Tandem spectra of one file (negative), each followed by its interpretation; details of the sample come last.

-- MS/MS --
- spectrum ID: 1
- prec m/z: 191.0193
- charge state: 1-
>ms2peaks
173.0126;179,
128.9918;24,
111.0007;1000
Best ion formula, uncertain: C6H7O7-. A better scan would help confirm this. Much of the strong signal is not assigned to this ion. Eluted at 9.1 min. Energy setting: 35.

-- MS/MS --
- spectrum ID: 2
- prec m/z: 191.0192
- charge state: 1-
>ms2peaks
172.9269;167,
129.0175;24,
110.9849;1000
Best ion formula, uncertain: C6H7O7-. A better scan would help confirm this. Much of the strong signal is not assigned to this ion. Eluted at 9.1 min. Energy setting: 35.

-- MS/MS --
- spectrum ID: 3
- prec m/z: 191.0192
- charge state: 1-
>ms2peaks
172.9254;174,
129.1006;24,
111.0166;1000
Reads as inorganic or metal-containing ion. A better scan would help confirm this. Confidence 0.78. Eluted at 9.1 min. Energy setting: 35.

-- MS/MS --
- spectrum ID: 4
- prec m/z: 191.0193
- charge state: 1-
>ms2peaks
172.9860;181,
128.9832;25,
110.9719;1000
Best ion formula, uncertain: C6H7O7-. A better scan would help confirm this. Much of the strong signal is not assigned to this ion. Eluted at 9.2 min. Energy setting: 35.

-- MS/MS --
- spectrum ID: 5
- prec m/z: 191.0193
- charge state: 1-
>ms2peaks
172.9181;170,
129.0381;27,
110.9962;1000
Best ion formula, uncertain: C6H7O7-. A better scan would help confirm this. Much of the strong signal is not assigned to this ion. Eluted at 9.2 min. Energy setting: 35.

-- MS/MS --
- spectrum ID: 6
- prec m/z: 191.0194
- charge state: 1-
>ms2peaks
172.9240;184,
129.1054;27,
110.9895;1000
Best ion formula, uncertain: C6H7O7-. A better scan would help confirm this. Much of the strong signal is not assigned to this ion. Eluted at 9.2 min. Energy setting: 35.

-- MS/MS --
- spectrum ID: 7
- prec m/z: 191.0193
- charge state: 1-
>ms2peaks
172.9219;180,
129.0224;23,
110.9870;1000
Best ion formula, uncertain: C6H7O7-. A better scan would help confirm this. Much of the strong signal is not assigned to this ion. Eluted at 9.3 min. Energy setting: 35.

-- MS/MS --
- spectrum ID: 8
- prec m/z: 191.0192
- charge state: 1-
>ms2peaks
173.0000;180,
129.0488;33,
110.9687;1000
Best ion formula, uncertain: C6H7O7-. A better scan would help confirm this. Much of the strong signal is not assigned to this ion. Eluted at 9.3 min. Energy setting: 35.

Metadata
Listed for the study as a whole: Jatropha curcas, blank sample
MS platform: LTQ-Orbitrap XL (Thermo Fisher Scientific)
Sample: organism: Jatropha curcas; dev stage: stage 3; tissue: fruit; isolate: KDRI2022_SE15_JC0003
Data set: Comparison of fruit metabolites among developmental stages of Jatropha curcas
